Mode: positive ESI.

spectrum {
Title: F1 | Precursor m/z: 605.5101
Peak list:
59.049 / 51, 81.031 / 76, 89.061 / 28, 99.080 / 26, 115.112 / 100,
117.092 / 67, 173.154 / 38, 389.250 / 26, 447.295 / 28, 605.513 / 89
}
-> Small ions: 173.154 C10H21O2+, 117.092 C6H13O2+, 115.112 C7H15O+, 99.080 C6H11O+, 59.049 C3H7O+. Tentative formulas, best first: C36H70NaO5+, score 0.08. tR 39.2 min.

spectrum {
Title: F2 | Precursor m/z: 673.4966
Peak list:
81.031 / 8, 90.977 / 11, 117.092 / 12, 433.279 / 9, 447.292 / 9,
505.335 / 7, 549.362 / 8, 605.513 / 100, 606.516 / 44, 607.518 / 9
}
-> Small ions: 117.092 C6H13O2+. tR 39.0 min.

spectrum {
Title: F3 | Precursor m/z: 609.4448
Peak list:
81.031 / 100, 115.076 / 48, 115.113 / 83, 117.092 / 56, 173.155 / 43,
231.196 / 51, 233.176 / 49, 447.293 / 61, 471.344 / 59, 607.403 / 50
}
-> Small ions: 117.092 C6H13O2+. tR 38.8 min.

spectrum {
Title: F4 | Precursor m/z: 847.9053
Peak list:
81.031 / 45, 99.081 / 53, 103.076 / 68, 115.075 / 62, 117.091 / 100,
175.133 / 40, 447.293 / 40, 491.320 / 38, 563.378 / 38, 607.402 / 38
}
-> Small ions: 117.091 C6H13O2+, 103.076 C5H11O2+, 99.081 C6H11O+. tR 38.5 min.

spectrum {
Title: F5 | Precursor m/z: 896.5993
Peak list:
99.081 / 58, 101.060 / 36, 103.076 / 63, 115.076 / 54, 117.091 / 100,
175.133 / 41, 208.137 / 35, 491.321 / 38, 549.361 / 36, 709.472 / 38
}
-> Small ions: 117.091 C6H13O2+, 115.076 C6H11O2+, 103.076 C5H11O2+, 101.060 C5H9O2+, 99.081 C6H11O+. tR 38.3 min.

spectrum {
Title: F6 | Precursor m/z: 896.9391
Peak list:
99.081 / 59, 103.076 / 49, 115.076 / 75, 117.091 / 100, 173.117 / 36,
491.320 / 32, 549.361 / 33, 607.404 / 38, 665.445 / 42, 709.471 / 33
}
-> Small ions: 117.091 C6H13O2+, 115.076 C6H11O2+, 103.076 C5H11O2+, 99.081 C6H11O+. tR 38.2 min.

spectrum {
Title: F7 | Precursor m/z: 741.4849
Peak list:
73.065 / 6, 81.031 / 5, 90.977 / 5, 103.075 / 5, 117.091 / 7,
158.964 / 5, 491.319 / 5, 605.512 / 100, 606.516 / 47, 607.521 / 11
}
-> Small ions: 117.091 C6H13O2+, 73.065 C4H9O+. tR 39.4 min.

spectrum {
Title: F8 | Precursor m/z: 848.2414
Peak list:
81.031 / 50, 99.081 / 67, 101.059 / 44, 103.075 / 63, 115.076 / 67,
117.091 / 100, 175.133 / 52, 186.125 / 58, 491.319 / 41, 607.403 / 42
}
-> Small ions: 117.091 C6H13O2+, 115.076 C6H11O2+, 103.075 C5H11O2+, 99.081 C6H11O+. tR 38.3 min.

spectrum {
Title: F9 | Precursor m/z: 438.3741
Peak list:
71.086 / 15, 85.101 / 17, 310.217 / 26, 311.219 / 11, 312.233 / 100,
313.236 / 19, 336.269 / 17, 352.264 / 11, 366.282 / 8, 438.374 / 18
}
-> Ion C30H48NO+, likely [M+H]+ of C30H47NO; structure open. tR 39.2 min.
Peaks:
438.374 C30H48NO+ (precursor)
352.264 C24H34NO+ (C6H14 lost)
336.269 C24H34N+
312.233 C21H30NO+
310.217 C21H28NO+
85.101 C6H13+
71.086 C5H11+

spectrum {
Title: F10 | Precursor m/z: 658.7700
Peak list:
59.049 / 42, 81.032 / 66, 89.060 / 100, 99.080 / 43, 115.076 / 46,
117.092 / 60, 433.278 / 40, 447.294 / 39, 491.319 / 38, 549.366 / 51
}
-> Small ions: 117.092 C6H13O2+, 115.076 C6H11O2+, 89.060 C4H9O2+, 59.049 C3H7O+. Possible markers: 89.060 (polyethylene glycol unit). tR 38.5 min.

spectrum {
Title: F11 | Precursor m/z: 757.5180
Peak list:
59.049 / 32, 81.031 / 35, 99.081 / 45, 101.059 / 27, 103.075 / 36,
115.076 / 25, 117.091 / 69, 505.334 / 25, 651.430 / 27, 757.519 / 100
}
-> Small ions: 117.091 C6H13O2+, 115.076 C6H11O2+, 103.075 C5H11O2+, 99.081 C6H11O+, 59.049 C3H7O+. tR 38.2 min.

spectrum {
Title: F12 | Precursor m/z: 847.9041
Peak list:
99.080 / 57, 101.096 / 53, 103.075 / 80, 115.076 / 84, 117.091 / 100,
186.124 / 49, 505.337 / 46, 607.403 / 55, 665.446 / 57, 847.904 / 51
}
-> Small ions: 117.091 C6H13O2+, 115.076 C6H11O2+, 103.075 C5H11O2+, 101.096 C6H13O+, 99.080 C6H11O+. tR 39.3 min.

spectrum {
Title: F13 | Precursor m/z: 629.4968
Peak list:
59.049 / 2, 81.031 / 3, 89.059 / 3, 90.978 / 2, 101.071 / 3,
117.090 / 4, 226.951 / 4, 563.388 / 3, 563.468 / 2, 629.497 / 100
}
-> Small ions: 101.071 C4H9N2O+, 59.049 C3H7O+. tR 38.4 min.

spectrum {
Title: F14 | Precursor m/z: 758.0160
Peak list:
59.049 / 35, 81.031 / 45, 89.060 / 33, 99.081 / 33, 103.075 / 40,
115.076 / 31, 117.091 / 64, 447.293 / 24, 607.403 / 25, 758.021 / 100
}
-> Small ions: 115.076 C6H11O2+, 103.075 C5H11O2+, 99.081 C6H11O+, 89.060 C4H9O2+, 59.049 C3H7O+. Possible markers: 89.060 (polyethylene glycol unit). tR 38.3 min.

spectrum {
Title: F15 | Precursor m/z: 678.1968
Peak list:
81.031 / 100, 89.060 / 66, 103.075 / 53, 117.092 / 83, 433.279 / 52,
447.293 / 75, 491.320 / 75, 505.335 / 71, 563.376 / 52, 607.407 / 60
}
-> Small ions: 103.075 C5H11O2+, 89.060 C4H9O2+. Possible markers: 89.060 (polyethylene glycol unit). tR 39.0 min.

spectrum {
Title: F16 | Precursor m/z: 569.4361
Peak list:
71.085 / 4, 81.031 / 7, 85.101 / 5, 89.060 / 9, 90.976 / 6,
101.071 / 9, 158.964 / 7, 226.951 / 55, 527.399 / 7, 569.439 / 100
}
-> Small ions: 101.071 C4H9N2O+, 89.060 C4H9O2+, 85.101 C6H13+. Possible markers: 89.060 (polyethylene glycol unit). tR 38.9 min.

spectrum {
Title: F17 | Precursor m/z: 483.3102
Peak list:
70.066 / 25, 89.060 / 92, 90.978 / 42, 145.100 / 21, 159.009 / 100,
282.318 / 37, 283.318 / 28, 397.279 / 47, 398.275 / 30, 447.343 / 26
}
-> Small ions: 89.060 C4H9O2+, 70.066 C4H8N+. Possible markers: 89.060 (polyethylene glycol unit), 70.066 (proline immonium). tR 37.7 min.

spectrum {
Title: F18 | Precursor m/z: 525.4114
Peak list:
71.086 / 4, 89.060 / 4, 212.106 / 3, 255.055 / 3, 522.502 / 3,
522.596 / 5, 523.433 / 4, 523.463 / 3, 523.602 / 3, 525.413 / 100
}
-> Small ions: 89.060 C4H9O2+, 71.086 C5H11+. Possible markers: 89.060 (polyethylene glycol unit). tR 39.1 min.

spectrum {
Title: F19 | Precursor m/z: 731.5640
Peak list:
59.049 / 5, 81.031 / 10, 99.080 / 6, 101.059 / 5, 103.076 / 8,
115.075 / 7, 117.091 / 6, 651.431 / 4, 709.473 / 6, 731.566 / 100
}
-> Small ions: 117.091 C6H13O2+, 115.075 C6H11O2+, 103.076 C5H11O2+, 59.049 C3H7O+. tR 39.5 min.

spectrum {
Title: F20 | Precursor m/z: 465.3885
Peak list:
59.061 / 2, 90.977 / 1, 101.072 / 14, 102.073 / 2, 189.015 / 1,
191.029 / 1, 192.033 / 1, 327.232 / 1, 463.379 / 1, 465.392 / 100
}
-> Small ions: 101.072 C4H9N2O+, 59.061 C2H7N2+. tR 38.0 min.

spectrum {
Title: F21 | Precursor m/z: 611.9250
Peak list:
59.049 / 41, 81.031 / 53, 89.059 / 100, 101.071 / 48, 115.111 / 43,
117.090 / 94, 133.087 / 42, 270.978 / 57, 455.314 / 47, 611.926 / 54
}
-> Small ions: 133.087 C6H13O3+, 101.071 C4H9N2O+, 89.059 C4H9O2+, 59.049 C3H7O+. Possible markers: 133.087 (polyethylene glycol unit), 89.059 (polyethylene glycol unit). tR 38.7 min.

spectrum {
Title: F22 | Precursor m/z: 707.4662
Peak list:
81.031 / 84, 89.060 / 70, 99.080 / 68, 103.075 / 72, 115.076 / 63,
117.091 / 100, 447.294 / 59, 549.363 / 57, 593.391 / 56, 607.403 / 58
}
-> Small ions: 115.076 C6H11O2+, 99.080 C6H11O+, 89.060 C4H9O2+. Possible markers: 89.060 (polyethylene glycol unit). tR 38.8 min.

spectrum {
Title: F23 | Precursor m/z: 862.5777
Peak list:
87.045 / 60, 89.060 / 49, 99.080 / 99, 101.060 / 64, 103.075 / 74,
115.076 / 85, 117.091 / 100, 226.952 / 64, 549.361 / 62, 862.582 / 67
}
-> Small ions: 117.091 C6H13O2+, 115.076 C6H11O2+, 101.060 C5H9O2+, 89.060 C4H9O2+, 87.045 C4H7O2+. Possible markers: 89.060 (polyethylene glycol unit). tR 38.4 min.

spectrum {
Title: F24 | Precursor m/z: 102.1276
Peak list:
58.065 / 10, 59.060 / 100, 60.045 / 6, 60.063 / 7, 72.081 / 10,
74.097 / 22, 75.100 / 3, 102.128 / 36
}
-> Composition C6H16N+; not identified further. Much of the strong signal is not assigned to this ion. tR 38.7 min.

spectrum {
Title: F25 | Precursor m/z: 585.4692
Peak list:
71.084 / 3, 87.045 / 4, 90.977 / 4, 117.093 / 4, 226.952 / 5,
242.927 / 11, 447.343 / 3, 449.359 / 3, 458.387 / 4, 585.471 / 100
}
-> Small ions: 87.045 C4H7O2+. tR 38.6 min.

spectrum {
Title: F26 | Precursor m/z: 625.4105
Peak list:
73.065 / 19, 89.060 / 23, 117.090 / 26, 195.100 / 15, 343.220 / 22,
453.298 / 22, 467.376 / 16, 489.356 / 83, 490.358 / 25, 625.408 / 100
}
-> Small ions: 89.060 C4H9O2+, 73.065 C4H9O+. Possible markers: 89.060 (polyethylene glycol unit). tR 37.8 min.

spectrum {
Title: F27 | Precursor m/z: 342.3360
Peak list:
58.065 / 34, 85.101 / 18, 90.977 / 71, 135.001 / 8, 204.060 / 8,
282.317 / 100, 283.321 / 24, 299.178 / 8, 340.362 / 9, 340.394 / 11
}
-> Ion C21H44NO2+, likely [M+H]+ of C21H43NO2; structure open. tR 37.9 min.
Peaks:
282.317 C19H40N+ (C2H4O2 lost)
85.101 C6H13+
58.065 C3H8N+

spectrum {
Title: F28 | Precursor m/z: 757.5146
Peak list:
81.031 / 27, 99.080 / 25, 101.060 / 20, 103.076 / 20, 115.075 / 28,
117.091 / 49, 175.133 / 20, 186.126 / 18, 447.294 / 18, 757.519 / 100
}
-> Small ions: 115.075 C6H11O2+, 103.076 C5H11O2+, 101.060 C5H9O2+, 99.080 C6H11O+. tR 38.6 min.

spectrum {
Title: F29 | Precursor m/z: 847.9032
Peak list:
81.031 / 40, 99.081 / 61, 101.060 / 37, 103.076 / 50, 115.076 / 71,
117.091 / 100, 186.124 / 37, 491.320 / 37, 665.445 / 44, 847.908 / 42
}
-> Small ions: 117.091 C6H13O2+, 115.076 C6H11O2+, 103.076 C5H11O2+, 101.060 C5H9O2+, 99.081 C6H11O+. tR 38.9 min.

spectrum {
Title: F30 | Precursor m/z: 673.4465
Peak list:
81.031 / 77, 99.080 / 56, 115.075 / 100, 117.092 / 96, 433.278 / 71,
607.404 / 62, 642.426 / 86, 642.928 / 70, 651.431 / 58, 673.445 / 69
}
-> Small ions: 117.092 C6H13O2+, 99.080 C6H11O+. tR 38.0 min.

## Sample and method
Organism or sample type: Streptomyces
Instrument: maXis
Preparation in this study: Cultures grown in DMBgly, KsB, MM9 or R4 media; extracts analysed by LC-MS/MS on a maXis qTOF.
Medium: R4
Strain: DH12
Title: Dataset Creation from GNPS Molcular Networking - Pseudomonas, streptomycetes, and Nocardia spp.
Tags: paired omics, Pseudomonas, Nocardia, Streptomycetes
Accession: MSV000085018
